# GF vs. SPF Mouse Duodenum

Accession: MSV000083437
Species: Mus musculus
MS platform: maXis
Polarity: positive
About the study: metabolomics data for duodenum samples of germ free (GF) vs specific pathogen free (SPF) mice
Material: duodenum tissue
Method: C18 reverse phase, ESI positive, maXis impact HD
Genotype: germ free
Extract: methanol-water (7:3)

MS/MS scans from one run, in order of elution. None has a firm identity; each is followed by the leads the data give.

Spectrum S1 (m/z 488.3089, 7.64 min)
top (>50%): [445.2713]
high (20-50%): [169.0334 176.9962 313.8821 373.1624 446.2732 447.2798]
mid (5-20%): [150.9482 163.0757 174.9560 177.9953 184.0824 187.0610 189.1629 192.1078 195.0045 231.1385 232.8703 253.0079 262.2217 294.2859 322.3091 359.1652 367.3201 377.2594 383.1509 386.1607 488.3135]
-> Ion formula C23H48NNaO6P+; adduct and structure open. This scan alone may not settle the call.

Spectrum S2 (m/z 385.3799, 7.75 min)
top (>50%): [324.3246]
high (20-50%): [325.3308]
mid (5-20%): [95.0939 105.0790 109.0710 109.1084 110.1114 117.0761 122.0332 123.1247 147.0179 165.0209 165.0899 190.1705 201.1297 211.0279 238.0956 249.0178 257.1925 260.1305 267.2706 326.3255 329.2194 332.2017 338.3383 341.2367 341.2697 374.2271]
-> Best ion formula, uncertain: C23H49N2O2+. This scan alone may not settle the call.

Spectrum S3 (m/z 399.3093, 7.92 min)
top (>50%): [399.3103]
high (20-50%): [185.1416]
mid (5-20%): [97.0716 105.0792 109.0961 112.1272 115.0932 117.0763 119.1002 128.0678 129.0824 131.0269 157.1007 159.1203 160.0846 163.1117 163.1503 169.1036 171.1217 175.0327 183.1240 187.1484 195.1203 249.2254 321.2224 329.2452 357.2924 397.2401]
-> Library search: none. Formula: undetermined. Small ions: 163.1117 C11H15O+, 157.1007 C12H13+.
